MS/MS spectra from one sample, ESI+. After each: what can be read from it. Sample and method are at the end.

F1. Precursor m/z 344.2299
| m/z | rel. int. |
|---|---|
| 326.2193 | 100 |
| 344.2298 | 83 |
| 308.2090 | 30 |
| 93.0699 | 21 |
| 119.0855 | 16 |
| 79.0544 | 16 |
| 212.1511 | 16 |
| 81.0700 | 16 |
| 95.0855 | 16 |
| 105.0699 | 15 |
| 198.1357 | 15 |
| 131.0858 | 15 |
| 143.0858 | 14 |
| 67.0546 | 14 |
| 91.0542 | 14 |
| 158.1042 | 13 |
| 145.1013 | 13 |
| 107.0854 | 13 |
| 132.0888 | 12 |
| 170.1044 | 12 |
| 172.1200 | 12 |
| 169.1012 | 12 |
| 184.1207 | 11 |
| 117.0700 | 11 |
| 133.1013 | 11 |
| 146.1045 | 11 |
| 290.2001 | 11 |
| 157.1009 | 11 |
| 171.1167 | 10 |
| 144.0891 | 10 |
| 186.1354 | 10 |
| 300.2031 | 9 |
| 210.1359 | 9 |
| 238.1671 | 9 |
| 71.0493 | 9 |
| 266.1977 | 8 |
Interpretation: Composition C22H31O3+; not identified further. What was isolated is the M+1 isotope of that ion. RT 4.7 min.

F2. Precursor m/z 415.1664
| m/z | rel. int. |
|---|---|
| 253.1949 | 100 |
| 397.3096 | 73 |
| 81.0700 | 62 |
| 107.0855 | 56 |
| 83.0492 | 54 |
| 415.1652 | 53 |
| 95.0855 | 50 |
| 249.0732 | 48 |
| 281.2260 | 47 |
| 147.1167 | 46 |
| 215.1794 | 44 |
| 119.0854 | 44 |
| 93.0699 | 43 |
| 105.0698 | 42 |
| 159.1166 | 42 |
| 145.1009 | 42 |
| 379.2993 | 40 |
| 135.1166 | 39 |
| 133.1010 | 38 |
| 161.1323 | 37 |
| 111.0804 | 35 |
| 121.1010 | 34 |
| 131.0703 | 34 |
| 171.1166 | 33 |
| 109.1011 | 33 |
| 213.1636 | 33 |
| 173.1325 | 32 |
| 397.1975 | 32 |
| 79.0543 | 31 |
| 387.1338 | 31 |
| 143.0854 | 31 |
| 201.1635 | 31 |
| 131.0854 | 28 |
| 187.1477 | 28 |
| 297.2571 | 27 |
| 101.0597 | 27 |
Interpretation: By mass alone: 173.1325 C13H17+, 171.1166 C13H15+, 161.1323 C12H17+, 159.1166 C12H15+, 147.1167 C11H15+, 145.1009 C11H13+, 143.0854 C11H11+, 135.1166 C10H15+, 133.1010 C10H13+, 131.0854 C10H11+, 131.0703 C6H11O3+, 121.1010 C9H13+, 119.0854 C9H11+, 111.0804 C7H11O+, 109.1011 C8H13+, 107.0855 C8H11+, 105.0698 C8H9+, 101.0597 C5H9O2+, 95.0855 C7H11+, 93.0699 C7H9+, 83.0492 C5H7O+, 81.0700 C6H9+, 79.0543 C6H7+. RT 4.7 min.

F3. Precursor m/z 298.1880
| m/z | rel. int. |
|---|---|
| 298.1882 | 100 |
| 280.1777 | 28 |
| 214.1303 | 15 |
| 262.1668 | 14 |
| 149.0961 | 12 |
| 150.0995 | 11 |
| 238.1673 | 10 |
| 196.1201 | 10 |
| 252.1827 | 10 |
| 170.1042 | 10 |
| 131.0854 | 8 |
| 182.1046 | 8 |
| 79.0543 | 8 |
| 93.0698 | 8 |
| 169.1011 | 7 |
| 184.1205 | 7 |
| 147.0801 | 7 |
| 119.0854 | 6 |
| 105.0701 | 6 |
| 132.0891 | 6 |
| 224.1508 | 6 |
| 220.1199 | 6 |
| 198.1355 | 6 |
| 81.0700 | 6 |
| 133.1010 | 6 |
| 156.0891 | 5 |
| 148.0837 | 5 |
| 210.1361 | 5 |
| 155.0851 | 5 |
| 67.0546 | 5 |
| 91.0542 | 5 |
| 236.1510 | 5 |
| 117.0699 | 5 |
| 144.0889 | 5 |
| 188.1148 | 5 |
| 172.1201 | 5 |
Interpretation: Best ion formula, uncertain: C20H25O2+. What was isolated is the M+1 isotope of that ion. RT 4.8 min.

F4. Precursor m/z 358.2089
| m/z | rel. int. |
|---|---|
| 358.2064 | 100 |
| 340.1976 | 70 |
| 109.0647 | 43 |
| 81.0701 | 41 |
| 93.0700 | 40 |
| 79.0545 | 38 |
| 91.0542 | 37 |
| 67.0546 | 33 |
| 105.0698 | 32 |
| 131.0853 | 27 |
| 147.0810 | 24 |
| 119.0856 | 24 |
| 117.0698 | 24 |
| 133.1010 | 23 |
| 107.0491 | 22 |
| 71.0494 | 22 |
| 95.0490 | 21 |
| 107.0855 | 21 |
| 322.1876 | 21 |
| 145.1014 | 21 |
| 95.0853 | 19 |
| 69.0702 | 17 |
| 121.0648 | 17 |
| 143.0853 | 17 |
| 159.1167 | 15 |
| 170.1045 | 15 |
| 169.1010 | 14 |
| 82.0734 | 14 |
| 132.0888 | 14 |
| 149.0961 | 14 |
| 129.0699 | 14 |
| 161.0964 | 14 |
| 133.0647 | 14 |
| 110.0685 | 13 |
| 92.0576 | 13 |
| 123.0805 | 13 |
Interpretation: Precursor loses H2O to 340.1976, 2 H2O to 322.1876. By mass alone: 159.1167 C12H15+, 149.0961 C10H13O+, 145.1014 C11H13+, 143.0853 C11H11+, 133.1010 C10H13+, 131.0853 C10H11+, 129.0699 C10H9+, 123.0805 C8H11O+, 121.0648 C8H9O+, 119.0856 C9H11+, 117.0698 C9H9+, 109.0647 C7H9O+, 107.0855 C8H11+, 107.0491 C7H7O+, 105.0698 C8H9+, 95.0853 C7H11+, 95.0490 C6H7O+, 93.0700 C7H9+, 91.0542 C7H7+, 81.0701 C6H9+, 79.0545 C6H7+, 71.0494 C4H7O+, 69.0702 C5H9+, 67.0546 C5H7+. RT 4.9 min.

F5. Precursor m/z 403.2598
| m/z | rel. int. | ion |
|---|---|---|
| 105.0698 | 100 | C8H9+ |
| 79.0544 | 82 | C6H7+ |
| 61.0400 | 80 |  |
| 91.0542 | 78 | C7H7+ |
| 93.0699 | 75 | C7H9+ |
| 147.0803 | 71 | C10H11O+ |
| 81.0700 | 70 | C6H9+ |
| 119.0854 | 63 | C9H11+ |
| 117.0698 | 62 | C9H9+ |
| 131.0855 | 61 | C10H11+ |
| 67.0545 | 54 | C5H7+ |
| 145.1012 | 48 | C11H13+ |
| 107.0855 | 48 | C8H11+ |
| 133.1011 | 31 | C10H13+ |
| 150.0914 | 30 | C9H12NO+ |
| 95.0855 | 30 | C7H11+ |
| 187.1117 | 29 | C13H15O+ |
| 133.0648 | 28 | C9H9O+ |
| 56.0499 | 26 | C3H6N+ |
| 82.0652 | 25 | C5H8N+ |
| 121.1011 | 25 | C9H13+ |
| 169.1012 | 25 | C13H13+ |
| 168.1017 | 25 | C9H14NO2+ |
| 71.0493 | 24 | C4H7O+ |
| 107.0491 | 24 | C7H7O+ |
| 129.0699 | 24 | C10H9+ |
| 159.1169 | 24 | C12H15+ |
| 151.0752 | 24 | C9H11O2+ |
| 143.0853 | 22 | C11H11+ |
| 187.1479 | 20 | C14H19+ |
| 109.0647 | 20 | C7H9O+ |
| 182.1183 | 20 | C10H16NO2+ |
| 342.2408 | 19 |  |
| 95.0490 | 18 | C6H7O+ |
| 121.0645 | 17 | C8H9O+ |
| 69.0702 | 17 | C5H9+ |
Interpretation: Best ion formula, uncertain: C23H35N2O4+. Another ion of the same compound would help confirm this. (p = 0.68). RT 4.9 min.

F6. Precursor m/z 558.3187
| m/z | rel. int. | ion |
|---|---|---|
| 184.0733 | 100 | C5H15NO4P+ |
| 104.1069 | 71 | C5H14NO+ |
| 86.0965 | 20 | C5H12N+ |
| 124.9998 | 7 | C2H6O4P+ |
| 540.3079 | 7 | C28H47NO7P+ loss of H2O |
| 60.0812 | 5 | C3H10N+ |
Interpretation: A weak lead: LPC 20:5;O, C28H48NO8P, [M+H]+. (p = 0.67). RT 4.9 min.

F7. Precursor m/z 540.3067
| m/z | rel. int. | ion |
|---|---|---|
| 184.0732 | 100 |  |
| 104.1069 | 68 | C5H14NO+ |
| 86.0965 | 21 | C5H12N+ |
| 124.9997 | 7 |  |
| 60.0812 | 5 | C3H10N+ |
| 540.3071 | 5 | precursor |
Interpretation: Best ion formula, uncertain: C26H48NNaO7P+. (p = 0.63). RT 4.9 min.

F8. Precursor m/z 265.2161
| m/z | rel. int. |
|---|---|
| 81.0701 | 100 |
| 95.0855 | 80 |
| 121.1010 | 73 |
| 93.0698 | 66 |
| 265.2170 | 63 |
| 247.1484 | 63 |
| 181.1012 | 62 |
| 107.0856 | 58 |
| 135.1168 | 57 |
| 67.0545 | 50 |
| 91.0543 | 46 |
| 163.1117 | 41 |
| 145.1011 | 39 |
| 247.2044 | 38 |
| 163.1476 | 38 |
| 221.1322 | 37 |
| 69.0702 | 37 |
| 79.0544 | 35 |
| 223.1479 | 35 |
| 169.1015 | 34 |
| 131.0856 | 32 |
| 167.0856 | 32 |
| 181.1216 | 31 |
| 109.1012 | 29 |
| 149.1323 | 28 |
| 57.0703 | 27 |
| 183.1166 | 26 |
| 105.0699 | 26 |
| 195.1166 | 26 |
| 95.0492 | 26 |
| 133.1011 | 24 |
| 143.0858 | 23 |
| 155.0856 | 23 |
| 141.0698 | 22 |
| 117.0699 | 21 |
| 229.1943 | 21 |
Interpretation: Precursor loses H2O to 247.2044, 2 H2O to 229.1943. Tentative formulas, best first: C17H29O2+ (72% of fragment height). If C17H29O2+: peaks explained: 229.1943 C17H25+, 181.1216 C11H17O2+, 163.1476 C12H19+, 163.1117 C11H15O+, 149.1323 C11H17+, 145.1011 C11H13+, 143.0858 C11H11+, 135.1168 C10H15+, 133.1011 C10H13+, 131.0856 C10H11+, 121.1010 C9H13+, 117.0699 C9H9+, 109.1012 C8H13+, 107.0856 C8H11+, 105.0699 C8H9+, 95.0855 C7H11+, 95.0492 C6H7O+, 93.0698 C7H9+, 91.0543 C7H7+, 81.0701 C6H9+, 79.0544 C6H7+, 69.0702 C5H9+, 67.0545 C5H7+, 57.0703 C4H9+. RT 4.9 min.

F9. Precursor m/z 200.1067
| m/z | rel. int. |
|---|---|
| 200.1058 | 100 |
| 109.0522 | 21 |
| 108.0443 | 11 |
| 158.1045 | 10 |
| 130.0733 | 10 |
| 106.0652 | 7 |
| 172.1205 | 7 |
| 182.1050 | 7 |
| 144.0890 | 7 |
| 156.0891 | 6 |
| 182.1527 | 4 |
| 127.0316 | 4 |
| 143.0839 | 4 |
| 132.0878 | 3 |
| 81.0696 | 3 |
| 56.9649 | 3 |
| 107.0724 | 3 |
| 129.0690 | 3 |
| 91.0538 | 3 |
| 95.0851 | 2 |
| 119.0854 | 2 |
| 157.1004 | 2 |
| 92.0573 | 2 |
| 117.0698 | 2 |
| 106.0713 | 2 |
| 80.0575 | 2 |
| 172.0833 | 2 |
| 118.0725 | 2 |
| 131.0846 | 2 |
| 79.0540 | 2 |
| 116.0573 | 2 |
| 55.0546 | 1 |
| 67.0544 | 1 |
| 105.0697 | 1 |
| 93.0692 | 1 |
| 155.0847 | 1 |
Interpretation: Ion C13H14NO+, likely [M+H]+ of C13H13NO; structure open. RT 5.0 min.

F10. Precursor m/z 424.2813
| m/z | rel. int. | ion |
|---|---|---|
| 104.1069 | 100 | C5H14NO+ |
| 184.0732 | 12 | C5H15NO4P+ |
| 424.2821 | 11 | precursor |
| 86.0965 | 10 | C5H12N+ |
| 124.9997 | 6 | C2H6O4P+ |
Interpretation: A weak lead: LPC O-12:1, C20H42NO6P, [M+H]+. (p = 0.63). RT 5.0 min.

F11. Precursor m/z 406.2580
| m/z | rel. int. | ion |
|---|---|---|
| 406.2602 | 100 | precursor |
| 85.0284 | 92 | C4H5O2+ |
| 147.1168 | 25 | C11H15+ |
| 137.0596 | 23 | C8H9O2+ |
| 79.0545 | 21 | C6H7+ |
| 111.0441 | 20 | C6H7O2+ |
| 60.0812 | 19 | C3H10N+ |
| 105.0698 | 19 | C8H9+ |
| 81.0698 | 16 | C6H9+ |
| 67.0545 | 14 | C5H7+ |
| 93.0699 | 13 | C7H9+ |
| 109.0649 | 13 | C7H9O+ |
| 91.0543 | 13 | C7H7+ |
| 95.0855 | 11 | C7H11+ |
| 178.0862 | 11 | C10H12NO2+ |
| 185.1332 | 10 | C14H17+ |
| 131.0860 | 9 | C10H11+ |
| 119.0855 | 9 | C9H11+ |
| 200.1278 | 9 | C10H18NO3+ |
| 117.0700 | 9 | C9H9+ |
| 107.0855 | 8 | C8H11+ |
| 144.1020 | 8 | C7H14NO2+ |
| 125.0599 | 8 | C7H9O2+ |
| 143.0859 | 8 | C11H11+ |
| 121.1011 | 7 | C9H13+ |
| 129.0699 | 7 | C10H9+ |
| 121.0647 | 7 | C8H9O+ |
| 69.0703 | 7 | C5H9+ |
| 55.0185 | 6 | C3H3O+ |
| 145.1011 | 6 | C11H13+ |
| 101.0233 | 5 | C4H5O3+ |
| 57.0340 | 5 | C3H5O+ |
| 184.0729 | 5 |  |
| 147.0808 | 5 | C10H11O+ |
| 245.1547 | 5 |  |
| 95.0491 | 5 | C6H7O+ |
Interpretation: Best ion formula, uncertain: C23H36NO5+. (p = 0.59). RT 5.0 min.

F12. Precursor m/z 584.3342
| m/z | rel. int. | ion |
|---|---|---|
| 184.0732 | 100 | C5H15NO4P+ |
| 104.1069 | 15 | C5H14NO+ |
| 86.0965 | 13 | C5H12N+ |
| 124.9998 | 6 | C2H6O4P+ |
Interpretation: A weak lead: LPC 22:6;O, C30H50NO8P, [M+H]+. (p = 0.58). RT 5.0 min.

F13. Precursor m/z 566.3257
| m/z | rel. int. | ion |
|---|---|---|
| 184.0732 | 100 | C5H15NO4P+ |
| 104.1069 | 45 | C5H14NO+ |
| 86.0965 | 19 | C5H12N+ |
| 124.9996 | 7 | C2H6O4P+ |
| 415.3213 | 7 | C27H43O3+ |
| 60.0811 | 4 | C3H10N+ |
| 397.3101 | 3 |  |
| 433.3307 | 3 |  |
Interpretation: Best ion formula, uncertain: C30H49NO7P+. (p = 0.51). RT 5.0 min.

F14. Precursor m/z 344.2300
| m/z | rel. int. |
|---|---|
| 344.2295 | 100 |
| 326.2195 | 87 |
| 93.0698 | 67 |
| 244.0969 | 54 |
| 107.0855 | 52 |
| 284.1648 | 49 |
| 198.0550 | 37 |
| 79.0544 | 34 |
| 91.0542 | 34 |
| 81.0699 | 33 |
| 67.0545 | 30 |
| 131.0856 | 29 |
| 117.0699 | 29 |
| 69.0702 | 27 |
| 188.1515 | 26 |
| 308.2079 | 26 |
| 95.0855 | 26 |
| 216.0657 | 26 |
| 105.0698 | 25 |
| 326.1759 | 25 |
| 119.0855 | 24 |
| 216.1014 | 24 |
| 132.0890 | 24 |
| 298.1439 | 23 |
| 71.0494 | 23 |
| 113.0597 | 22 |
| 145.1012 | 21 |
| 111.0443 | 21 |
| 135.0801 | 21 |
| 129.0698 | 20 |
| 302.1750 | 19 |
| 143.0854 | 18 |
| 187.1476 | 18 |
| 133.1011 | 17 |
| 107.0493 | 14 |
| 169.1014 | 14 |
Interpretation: Composition C22H31O3+; not identified further. What was isolated is the M+1 isotope of that ion. (p = 0.98). RT 5.0 min.

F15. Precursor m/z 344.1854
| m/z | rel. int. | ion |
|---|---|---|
| 344.1858 | 100 | precursor |
| 326.2192 | 37 |  |
| 93.0699 | 25 | C7H9+ |
| 244.0967 | 21 | C14H14NO3+ |
| 107.0856 | 19 | C8H11+ |
| 284.1649 | 19 | C18H22NO2+ loss of C2H4O2 |
| 198.0547 | 18 | C12H8NO2+ |
| 79.0544 | 17 | C6H7+ |
| 91.0543 | 15 | C7H7+ |
| 131.0856 | 14 | C10H11+ |
| 67.0546 | 14 | C5H7+ |
| 105.0698 | 14 | C8H9+ |
| 188.1515 | 13 |  |
| 308.2091 | 13 |  |
| 71.0494 | 13 | C4H7O+ |
| 117.0699 | 12 | C9H9+ |
| 113.0597 | 12 | C6H9O2+ |
| 298.1431 | 11 | C18H20NO3+ loss of C2H6O |
| 81.0699 | 11 | C6H9+ |
| 326.1759 | 10 | C20H24NO3+ loss of H2O |
| 85.0285 | 10 | C4H5O2+ |
| 132.0887 | 10 |  |
| 135.0802 | 10 | C9H11O+ |
| 145.1009 | 9 | C11H13+ |
| 69.0702 | 9 | C5H9+ |
| 119.0856 | 9 | C9H11+ |
| 95.0856 | 9 | C7H11+ |
| 216.1008 | 8 |  |
| 118.0730 | 8 |  |
| 216.0672 | 7 |  |
| 129.0701 | 7 | C10H9+ |
| 212.1508 | 7 |  |
| 187.1483 | 7 | C14H19+ |
| 133.1010 | 7 | C10H13+ |
| 111.0440 | 7 | C6H7O2+ |
| 302.1756 | 7 | C18H24NO3+ loss of C2H2O |
Interpretation: Best ion formula, uncertain: C20H26NO4+. (p = 0.86). RT 5.0 min.

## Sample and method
Source given for the study: environmental samples
Acquired on: Q Exactive
Method: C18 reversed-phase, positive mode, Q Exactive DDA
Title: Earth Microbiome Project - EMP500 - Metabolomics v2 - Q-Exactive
